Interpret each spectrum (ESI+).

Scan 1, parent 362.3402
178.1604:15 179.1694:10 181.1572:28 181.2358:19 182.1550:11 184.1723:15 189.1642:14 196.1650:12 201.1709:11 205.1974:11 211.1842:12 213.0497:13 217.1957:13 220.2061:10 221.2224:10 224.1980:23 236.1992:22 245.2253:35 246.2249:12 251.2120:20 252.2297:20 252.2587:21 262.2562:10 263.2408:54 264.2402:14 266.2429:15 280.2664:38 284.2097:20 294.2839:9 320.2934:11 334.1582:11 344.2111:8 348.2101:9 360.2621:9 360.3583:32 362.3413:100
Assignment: Tentative composition C24H44NO+. Some main peaks are unassigned, so the spectrum may be mixed. RT = 8.8 min

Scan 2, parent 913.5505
193.1233:8 211.1326:100[C12H19O3+] 212.1337:9 221.0797:5[C12H13O4+] 222.0840:5 229.1435:92[C12H21O4+] 230.1472:12 239.0943:3 247.1544:4 293.1739:4[C17H25O4+] 311.2202:11[C18H31O4+] 321.1695:13[C18H25O5+] 329.2338:23 330.2328:3 339.1797:38[C18H27O6+] 340.1833:9 347.2412:4[C18H35O6+] 357.1895:28[C18H29O7+] 358.2000:4 403.2409:5[C31H31+] 421.2564:19[C24H37O6+] 422.2635:3 439.2684:50[C24H39O7+] 440.2700:12 457.2776:55[C24H41O8+] 458.2808:18 557.3633:4 567.3102:7 585.3249:4[C30H49O11+] 667.4136:13 668.3986:3 685.4064:4 686.4208:5
Assignment: Tentative composition C48H81O16+. RT = 8.7 min

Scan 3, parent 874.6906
191.1108:4 201.1693:4 205.1578:3 251.1746:3 293.9856:4 311.2915:5 312.2978:3 375.1769:3 377.3191:100[C28H41+] 378.3229:36 379.3232:4 393.3188:5[C21H45O6+] 395.3294:9[C28H43O+] 396.3320:4 429.3389:5 451.3149:23 502.3307:8[C33H44NO3+]
Assignment: Tentative composition C56H92NO6+. RT = 8.9 min

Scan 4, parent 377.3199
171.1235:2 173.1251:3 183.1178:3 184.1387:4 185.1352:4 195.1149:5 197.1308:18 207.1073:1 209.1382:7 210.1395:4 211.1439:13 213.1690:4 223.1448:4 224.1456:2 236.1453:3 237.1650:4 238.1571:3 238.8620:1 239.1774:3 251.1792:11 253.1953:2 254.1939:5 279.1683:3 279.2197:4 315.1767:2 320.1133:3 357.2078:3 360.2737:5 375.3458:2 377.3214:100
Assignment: Tentative composition C28H41+. This scan alone may not settle the call. RT = 8.9 min

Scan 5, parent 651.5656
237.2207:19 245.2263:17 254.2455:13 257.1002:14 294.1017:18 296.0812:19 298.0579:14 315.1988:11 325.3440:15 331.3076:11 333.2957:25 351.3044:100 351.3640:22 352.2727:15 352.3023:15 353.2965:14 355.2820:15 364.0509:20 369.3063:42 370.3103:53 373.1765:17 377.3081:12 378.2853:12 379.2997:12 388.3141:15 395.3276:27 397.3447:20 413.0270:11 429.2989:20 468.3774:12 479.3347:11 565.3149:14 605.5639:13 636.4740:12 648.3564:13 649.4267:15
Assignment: Ion formula C39H75N2O5+; adduct and structure open. This scan alone may not settle the call. RT = 8.8 min

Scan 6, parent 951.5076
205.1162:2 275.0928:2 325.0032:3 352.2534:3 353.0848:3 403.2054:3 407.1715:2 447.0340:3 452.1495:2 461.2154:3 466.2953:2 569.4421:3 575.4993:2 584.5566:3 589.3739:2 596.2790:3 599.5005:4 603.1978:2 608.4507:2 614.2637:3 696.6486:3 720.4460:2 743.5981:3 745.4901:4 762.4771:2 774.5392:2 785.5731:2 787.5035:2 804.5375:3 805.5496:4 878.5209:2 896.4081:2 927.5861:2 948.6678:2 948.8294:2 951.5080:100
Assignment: Tentative composition C48H80KO16+. This ion alone may not settle the call. RT = 8.7 min

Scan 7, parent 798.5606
184.0732:100[C5H15NO4P+] 185.0756:8 189.0632:9 189.1583:7 221.0882:8 224.1504:10 263.2335:8 293.1384:11[C16H21O5+] 309.1316:7[C16H21O6+] 331.1510:7[C12H28O8P+] 360.1814:15[C20H26NO5+] 365.2488:9[C25H33O2+] 365.2890:8[C19H41O6+] 379.1961:7 391.2349:11[C22H33NO5+•] 419.3175:7 460.3320:8 467.2635:14 493.2755:7 525.2955:8[C28H46O7P+] 535.3187:10 552.3449:9[C30H51NO6P+] 594.2556:7 599.4948:32 600.5220:12[C35H70NO6+] 604.5220:14 610.0899:8 619.4709:10 625.5005:8 718.2209:8 746.4734:8 747.4503:7 780.5294:10[C44H77O9P+•] 795.4388:10 796.4683:16 796.7626:7
Assignment: Probably PC 36:4;O, C44H80NO9P, as [M+H]+. This scan alone may not settle the call. RT = 8.8 min

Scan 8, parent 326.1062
165.9765:4 166.9835:6 199.9660:100[C7H6NS3+] 200.9663:9 201.9613:13 241.1915:4 242.2475:25 243.2523:11 324.3260:5
Assignment: Tentative composition C16H24NS3+. RT = 8.9 min

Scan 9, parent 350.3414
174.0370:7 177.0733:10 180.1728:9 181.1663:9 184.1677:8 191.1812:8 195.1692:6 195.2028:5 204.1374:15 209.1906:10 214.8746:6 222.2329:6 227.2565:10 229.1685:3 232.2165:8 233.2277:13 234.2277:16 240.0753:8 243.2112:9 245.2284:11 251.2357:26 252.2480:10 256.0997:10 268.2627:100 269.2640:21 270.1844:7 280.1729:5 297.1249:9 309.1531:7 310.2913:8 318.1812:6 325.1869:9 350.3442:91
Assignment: Ranked ion formulas (unconfirmed): C23H44NO+ (25% of fragment height). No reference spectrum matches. RT = 8.9 min

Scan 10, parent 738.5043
203.1816:9 237.1914:12 263.2371:10[C18H31O+] 265.2570:10 295.0752:9 314.1440:8 375.2131:8[C15H36O8P+] 387.1142:10 395.3471:12 398.3181:9 405.0213:9 414.2960:9[C19H45NO6P+] 415.2209:9 433.2186:9 439.2191:15 480.2984:9 498.3720:13[C28H53NO4P+] 525.3698:9[C30H54O5P+] 575.5019:64[C37H67O4+] 576.5078:24 577.5079:16 593.3799:11 597.4866:90[C39H65O4+] 598.4880:58 599.5016:46[C39H67O4+] 600.4998:19[C38H66NO4+] 601.5173:100[C39H69O4+] 615.5009:9 666.4520:10 677.4768:8 695.4642:22[C39H68O8P+ loss of C2H5N] 696.4556:15 696.4969:13[C39H71NO7P+ loss of C2H2O] 697.4841:17 719.5115:13 738.5040:13[precursor]
Assignment: C41H73NO8P+; most likely C41H72NO8P as [M+H]+. No structure assigned. Likely class: Glycerophospholipids. RT = 8.7 min

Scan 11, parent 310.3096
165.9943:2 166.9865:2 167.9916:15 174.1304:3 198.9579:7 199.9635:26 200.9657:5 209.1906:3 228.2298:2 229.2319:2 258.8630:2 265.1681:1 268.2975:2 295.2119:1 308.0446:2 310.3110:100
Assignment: Tentative composition C20H40NO+. This scan alone may not settle the call. RT = 8.9 min

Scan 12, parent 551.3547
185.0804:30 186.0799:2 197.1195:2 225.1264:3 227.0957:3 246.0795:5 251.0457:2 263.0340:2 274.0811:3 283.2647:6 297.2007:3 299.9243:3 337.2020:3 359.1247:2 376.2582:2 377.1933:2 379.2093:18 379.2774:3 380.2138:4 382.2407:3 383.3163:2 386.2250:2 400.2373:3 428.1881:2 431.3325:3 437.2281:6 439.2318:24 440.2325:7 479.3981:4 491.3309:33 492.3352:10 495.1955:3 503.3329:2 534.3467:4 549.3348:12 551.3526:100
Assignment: Tentative composition C29H52NaO8+. This scan alone may not settle the call. RT = 9.0 min

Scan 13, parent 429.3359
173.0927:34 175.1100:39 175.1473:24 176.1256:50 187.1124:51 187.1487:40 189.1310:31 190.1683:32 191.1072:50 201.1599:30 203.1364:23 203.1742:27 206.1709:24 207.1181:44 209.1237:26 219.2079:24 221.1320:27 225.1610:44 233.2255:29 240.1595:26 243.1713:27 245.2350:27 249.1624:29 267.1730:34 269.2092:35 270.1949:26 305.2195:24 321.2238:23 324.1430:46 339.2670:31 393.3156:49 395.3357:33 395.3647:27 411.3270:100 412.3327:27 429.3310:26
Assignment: Ion formula C28H45O3+; adduct and structure open. Some main peaks are unassigned, so the spectrum may be mixed. RT = 8.9 min

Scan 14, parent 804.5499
465.2395:7 503.3378:4 524.3116:4 599.4991:36[C37H68NaO4+] 600.5105:16 621.4849:100 622.4879:44 623.4917:8 625.5126:5 717.4377:7 718.4456:5 745.4766:66[C41H71NaO8P+ loss of C3H9N] 746.4792:27 747.4852:9 749.4996:6 804.5470:44[precursor]
Assignment: Tentatively the lipid PC 36:4 (C44H80NO8P, [M+Na]+). RT = 8.7 min

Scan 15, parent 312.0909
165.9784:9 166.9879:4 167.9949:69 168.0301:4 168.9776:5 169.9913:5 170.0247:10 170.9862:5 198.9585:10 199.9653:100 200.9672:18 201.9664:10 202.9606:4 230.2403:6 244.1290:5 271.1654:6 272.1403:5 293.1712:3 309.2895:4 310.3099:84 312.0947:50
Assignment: Ion formula C15H22NS3+; adduct and structure open. This scan alone may not settle the call. RT = 8.9 min

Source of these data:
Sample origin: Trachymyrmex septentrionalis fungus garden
MS platform: maXis
Sample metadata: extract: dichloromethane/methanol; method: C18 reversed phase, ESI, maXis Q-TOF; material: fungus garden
Title: NSF T septentrionalis Fungus Gardens Extracts 01
MassIVE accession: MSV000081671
